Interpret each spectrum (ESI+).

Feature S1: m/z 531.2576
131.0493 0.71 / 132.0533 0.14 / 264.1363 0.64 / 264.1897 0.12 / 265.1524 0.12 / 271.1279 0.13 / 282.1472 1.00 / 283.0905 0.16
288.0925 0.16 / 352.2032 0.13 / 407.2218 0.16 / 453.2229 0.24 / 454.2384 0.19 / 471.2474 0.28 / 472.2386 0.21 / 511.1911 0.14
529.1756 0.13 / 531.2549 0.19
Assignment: Tentative composition C29H39O9+. A better scan would help confirm this. RT = 3.9 min.
Annotated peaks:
  131.0493 C9H7O+
  407.2218 C26H31O4+ (C3H8O5 lost)
  453.2229 C27H33O6+ (C2H6O3 lost)
  531.2549 precursor

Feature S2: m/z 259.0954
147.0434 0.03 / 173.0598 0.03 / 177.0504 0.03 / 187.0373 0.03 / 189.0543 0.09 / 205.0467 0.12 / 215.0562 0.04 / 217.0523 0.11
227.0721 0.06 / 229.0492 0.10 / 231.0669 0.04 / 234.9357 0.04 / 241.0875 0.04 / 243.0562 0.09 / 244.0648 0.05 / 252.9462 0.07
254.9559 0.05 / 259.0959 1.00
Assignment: C15H15O4+; most likely C15H14O4 as [M+H]+. No structure assigned. RT = 3.9 min

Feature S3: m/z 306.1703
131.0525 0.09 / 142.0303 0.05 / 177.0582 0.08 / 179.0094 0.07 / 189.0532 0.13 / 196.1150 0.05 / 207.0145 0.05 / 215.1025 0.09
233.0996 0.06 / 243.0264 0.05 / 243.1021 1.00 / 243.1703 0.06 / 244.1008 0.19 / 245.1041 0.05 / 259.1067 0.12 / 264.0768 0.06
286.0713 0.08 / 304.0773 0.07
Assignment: Tentative composition C17H24NO4+. RT = 3.9 min.
Annotated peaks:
  189.0532 C11H9O3+ (C6H15NO lost)
  243.1021 C15H15O3+ (C2H9NO lost)

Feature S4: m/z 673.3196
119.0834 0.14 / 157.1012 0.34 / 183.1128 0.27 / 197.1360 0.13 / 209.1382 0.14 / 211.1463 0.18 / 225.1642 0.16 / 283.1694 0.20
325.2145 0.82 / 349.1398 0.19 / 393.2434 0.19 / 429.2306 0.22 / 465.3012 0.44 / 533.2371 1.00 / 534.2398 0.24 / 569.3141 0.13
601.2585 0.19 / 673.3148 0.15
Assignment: Small ions: 157.1012 C12H13+. Formula candidates: C34H50NaO12+ 0.14. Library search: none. RT = 4.0 min

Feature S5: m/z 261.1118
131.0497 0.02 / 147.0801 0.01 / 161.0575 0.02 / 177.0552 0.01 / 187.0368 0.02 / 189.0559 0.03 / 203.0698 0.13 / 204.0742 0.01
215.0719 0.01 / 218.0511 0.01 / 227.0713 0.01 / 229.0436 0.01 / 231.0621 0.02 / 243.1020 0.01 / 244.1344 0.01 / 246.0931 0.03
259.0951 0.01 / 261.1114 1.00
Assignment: Composition C15H17O4+; not identified further. A better scan would help confirm this. RT = 4.0 min.
Annotated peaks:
  131.0497 C9H7O+ (C6H10O3 lost)
  147.0801 C10H11O+ (C5H6O3 lost)
  177.0552 C10H9O3+ (C5H8O lost)
  187.0368 C11H7O3+ (C4H10O lost)
  203.0698 C12H11O3+ (C3H6O lost)
  227.0713 C14H11O3+ (CH6O lost)
  243.1020 C15H15O3+ (H2O lost)
  261.1114 precursor

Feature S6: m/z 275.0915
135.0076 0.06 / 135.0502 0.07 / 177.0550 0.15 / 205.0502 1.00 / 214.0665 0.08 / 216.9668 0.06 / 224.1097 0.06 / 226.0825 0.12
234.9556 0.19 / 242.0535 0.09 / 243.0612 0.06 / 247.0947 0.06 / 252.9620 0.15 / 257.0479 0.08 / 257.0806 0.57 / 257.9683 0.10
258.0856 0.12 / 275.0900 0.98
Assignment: C15H15O5+; most likely C15H14O5 as [M+H]+. No structure assigned. RT = 4.0 min.
Annotated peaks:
  177.0550 C10H9O3+ (C5H6O2 lost)
  205.0502 C11H9O4+ (C4H6O lost)
  247.0947 C14H15O4+ (CO lost)
  257.0806 C15H13O4+ (H2O lost)
  275.0900 precursor

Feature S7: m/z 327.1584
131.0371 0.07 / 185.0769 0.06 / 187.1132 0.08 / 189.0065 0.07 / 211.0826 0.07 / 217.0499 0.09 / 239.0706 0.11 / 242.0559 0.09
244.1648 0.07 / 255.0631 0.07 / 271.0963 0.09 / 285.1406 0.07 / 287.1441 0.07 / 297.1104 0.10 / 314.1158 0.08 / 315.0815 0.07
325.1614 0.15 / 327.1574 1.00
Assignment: Tentative composition C20H23O4+. RT = 4.1 min

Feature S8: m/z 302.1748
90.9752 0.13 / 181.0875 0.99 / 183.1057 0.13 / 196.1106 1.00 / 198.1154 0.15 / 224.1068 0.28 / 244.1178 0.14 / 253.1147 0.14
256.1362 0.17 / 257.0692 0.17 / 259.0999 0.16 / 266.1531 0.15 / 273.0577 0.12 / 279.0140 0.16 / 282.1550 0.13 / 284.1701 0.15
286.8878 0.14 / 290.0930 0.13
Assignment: Tentative composition C18H24NO3+. RT = 4.1 min

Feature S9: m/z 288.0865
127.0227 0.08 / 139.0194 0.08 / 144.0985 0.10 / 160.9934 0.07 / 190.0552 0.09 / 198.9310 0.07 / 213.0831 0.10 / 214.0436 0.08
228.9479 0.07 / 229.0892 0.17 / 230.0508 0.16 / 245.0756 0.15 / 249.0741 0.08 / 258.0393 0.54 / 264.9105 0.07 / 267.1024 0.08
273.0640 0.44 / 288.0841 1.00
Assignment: Tentative composition C15H14NO5+. RT = 4.1 min

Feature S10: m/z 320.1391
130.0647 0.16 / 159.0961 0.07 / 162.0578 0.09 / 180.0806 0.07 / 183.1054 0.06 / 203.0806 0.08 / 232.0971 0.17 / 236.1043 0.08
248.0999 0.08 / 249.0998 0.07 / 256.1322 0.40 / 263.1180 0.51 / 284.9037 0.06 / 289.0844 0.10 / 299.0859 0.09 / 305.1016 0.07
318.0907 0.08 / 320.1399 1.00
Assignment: Tentative composition C19H18N3O2+. RT = 4.1 min

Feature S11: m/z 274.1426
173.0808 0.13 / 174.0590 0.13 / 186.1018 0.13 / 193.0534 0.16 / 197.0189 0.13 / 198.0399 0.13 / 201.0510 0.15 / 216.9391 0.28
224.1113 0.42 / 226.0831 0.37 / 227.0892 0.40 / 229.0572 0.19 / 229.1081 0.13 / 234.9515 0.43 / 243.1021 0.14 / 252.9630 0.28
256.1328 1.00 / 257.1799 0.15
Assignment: Tentative composition C16H20NO3+. Some main peaks are unassigned, so the spectrum may be mixed. RT = 4.1 min

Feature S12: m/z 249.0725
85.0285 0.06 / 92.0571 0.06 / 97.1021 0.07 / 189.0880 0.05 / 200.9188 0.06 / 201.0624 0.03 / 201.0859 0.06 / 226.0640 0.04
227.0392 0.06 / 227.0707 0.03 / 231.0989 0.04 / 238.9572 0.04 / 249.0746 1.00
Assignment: Composition C11H14NaO5+; not identified further. Another ion of the same compound would help confirm this. RT = 4.2 min

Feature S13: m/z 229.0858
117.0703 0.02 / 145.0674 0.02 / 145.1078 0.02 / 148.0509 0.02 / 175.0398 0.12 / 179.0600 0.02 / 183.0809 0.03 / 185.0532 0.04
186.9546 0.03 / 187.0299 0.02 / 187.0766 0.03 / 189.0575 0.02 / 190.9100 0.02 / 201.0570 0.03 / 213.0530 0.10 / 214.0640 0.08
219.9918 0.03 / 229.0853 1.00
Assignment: Composition C14H13O3+; not identified further. RT = 4.2 min

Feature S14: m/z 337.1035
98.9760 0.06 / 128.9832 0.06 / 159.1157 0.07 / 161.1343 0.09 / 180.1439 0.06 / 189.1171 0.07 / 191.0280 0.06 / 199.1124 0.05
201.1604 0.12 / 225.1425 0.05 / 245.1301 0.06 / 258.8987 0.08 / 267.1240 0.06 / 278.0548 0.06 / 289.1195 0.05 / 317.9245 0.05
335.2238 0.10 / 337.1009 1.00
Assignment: Composition C18H18NaO5+; not identified further. Another ion of the same compound would help confirm this. RT = 4.2 min

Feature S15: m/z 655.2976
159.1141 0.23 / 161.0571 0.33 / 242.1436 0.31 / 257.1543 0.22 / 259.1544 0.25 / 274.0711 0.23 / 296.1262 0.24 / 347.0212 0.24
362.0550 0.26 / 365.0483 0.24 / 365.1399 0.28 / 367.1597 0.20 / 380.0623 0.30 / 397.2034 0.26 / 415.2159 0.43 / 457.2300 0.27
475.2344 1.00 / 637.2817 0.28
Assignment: Tentative composition C32H47O14+. A better scan would help confirm this. RT = 4.2 min.
Annotated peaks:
  257.1543 C17H21O2+
  259.1544 C13H23O5+
  347.0212 C12H11O12+
  365.0483 C16H13O10+
  365.1399 C15H25O10+
  367.1597 C15H27O10+
  397.2034 C17H33O10+
  415.2159 C17H35O11+
  457.2300 C19H37O12+ (C13H10O2 lost)
  637.2817 C32H45O13+ (H2O lost)

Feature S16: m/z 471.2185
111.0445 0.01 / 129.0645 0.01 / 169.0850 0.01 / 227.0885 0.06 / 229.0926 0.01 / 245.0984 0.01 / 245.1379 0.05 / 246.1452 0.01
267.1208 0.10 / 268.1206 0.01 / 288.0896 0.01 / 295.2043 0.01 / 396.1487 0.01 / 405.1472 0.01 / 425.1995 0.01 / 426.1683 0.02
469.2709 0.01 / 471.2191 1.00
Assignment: C21H36NaO10+; most likely C21H36O10 as [M+Na]+. No structure assigned. A better scan would help confirm this. RT = 4.2 min.
Annotated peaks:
  111.0445 C6H7O2+
  169.0850 C9H13O3+
  227.0885 C9H16NaO5+
  245.0984 C9H18NaO6+
  245.1379 C12H21O5+
  471.2191 precursor

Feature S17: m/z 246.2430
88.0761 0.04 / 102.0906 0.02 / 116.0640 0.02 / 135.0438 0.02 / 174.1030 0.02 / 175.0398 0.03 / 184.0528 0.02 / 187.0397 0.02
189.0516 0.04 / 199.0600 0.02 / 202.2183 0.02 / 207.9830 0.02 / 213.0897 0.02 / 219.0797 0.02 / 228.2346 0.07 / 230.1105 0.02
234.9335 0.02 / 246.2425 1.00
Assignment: Tentative composition C14H32NO2+. RT = 4.2 min

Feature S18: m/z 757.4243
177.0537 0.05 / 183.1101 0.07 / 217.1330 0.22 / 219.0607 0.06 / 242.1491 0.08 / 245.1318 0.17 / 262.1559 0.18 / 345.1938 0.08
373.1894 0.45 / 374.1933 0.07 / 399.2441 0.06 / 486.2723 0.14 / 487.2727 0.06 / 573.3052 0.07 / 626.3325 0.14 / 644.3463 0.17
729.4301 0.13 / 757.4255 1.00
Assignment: Tentative composition C37H57N8O9+. RT = 4.2 min.
Annotated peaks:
  177.0537 C10H9O3+
  217.1330 C13H17N2O+
  242.1491 C11H20N3O3+
  644.3463 C36H46N5O6+ (CH11N3O3 lost)
  729.4301 C36H57N8O8+ (CO lost)
  757.4255 precursor
Structure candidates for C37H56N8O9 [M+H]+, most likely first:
  CCC(C)C1NC(=O)C(C)NC(=O)C(CC(C)C)NC(=O)C(CO)NC(=O)C(CCC(N)=O)NC(=O)C(Cc2ccccc2)NC(=O)C2CCCN2C1=O: 11%
  CCC(C)C1NC(=O)CNC(=O)C2CCCN2C(=O)C(CC(C)C)NC(=O)CNC(=O)C(Cc2ccc(O)cc2)NC(=O)C(C(C)C)NC(=O)CNC1=O: 4%
  not listed: 85%

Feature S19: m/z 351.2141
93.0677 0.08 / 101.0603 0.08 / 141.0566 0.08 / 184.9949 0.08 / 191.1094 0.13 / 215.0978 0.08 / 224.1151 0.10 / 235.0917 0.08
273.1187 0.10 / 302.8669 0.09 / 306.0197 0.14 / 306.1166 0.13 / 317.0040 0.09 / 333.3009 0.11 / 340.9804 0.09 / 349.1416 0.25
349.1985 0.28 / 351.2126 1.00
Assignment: Tentative composition C18H32NaO5+. Another ion of the same compound would help confirm this. RT = 4.2 min

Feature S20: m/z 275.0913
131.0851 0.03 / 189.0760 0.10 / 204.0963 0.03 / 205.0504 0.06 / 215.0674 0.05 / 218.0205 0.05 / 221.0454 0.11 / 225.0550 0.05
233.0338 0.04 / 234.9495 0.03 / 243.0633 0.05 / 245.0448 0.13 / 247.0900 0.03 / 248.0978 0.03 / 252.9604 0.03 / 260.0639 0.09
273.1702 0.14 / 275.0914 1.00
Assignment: Tentative composition C15H15O5+. RT = 4.3 min

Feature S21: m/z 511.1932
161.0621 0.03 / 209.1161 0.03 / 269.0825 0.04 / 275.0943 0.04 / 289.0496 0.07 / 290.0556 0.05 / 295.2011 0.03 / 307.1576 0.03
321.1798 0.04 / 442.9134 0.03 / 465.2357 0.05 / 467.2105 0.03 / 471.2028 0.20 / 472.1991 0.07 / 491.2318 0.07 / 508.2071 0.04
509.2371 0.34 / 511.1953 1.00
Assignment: Tentative composition C26H32NaO9+. Another ion of the same compound would help confirm this. RT = 4.3 min

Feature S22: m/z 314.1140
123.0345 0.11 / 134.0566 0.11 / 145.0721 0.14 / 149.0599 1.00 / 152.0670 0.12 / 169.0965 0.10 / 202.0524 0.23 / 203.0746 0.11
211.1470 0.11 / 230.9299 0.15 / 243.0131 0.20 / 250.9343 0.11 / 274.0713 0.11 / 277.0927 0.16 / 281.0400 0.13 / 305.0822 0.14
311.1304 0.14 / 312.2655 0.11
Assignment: Formula candidates: C14H21NO5P+ 0.12; C16H16N3O4+ 0.10. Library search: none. RT = 4.4 min

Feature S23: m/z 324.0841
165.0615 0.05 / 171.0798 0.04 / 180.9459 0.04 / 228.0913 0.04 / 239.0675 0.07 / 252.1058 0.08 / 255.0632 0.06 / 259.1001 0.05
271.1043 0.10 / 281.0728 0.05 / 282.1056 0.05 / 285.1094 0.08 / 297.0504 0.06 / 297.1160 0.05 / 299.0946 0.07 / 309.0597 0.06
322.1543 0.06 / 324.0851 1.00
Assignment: Composition C16H15NNaO5+; not identified further. Another ion of the same compound would help confirm this. RT = 4.4 min

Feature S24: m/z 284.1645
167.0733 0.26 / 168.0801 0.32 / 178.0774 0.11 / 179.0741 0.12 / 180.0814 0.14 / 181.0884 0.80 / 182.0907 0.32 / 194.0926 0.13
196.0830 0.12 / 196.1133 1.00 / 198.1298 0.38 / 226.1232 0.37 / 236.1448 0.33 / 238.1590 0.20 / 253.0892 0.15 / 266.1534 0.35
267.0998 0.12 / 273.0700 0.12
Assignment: Composition C18H22NO2+; not identified further. RT = 4.4 min.
Annotated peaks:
  168.0801 C12H10N+ (C6H12O2 lost)
  180.0814 C13H10N+ (C5H12O2 lost)
  226.1232 C15H16NO+ (C3H6O lost)
  236.1448 C17H18N+ (CH4O2 lost)
  238.1590 C17H20N+ (CH2O2 lost)
  266.1534 C18H20NO+ (H2O lost)

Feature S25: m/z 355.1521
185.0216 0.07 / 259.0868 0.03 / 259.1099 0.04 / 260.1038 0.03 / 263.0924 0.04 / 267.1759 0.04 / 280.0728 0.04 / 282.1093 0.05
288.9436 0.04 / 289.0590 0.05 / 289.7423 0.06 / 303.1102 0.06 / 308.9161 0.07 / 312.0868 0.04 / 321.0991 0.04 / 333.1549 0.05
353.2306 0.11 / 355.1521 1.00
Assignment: Tentative composition C19H24NaO5+. Another ion of the same compound would help confirm this. RT = 4.4 min

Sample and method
Sample origin: Citrus sinensis
Instrument: maXis 4G
Preparation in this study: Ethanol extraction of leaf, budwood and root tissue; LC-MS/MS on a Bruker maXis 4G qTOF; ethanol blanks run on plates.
Sample metadata: health: Sick; setting: orchard grove; disease rating: 5; extract: ethanol; material: Roots; strain: Valencia scion; genotype: rootstock Swingle
Title: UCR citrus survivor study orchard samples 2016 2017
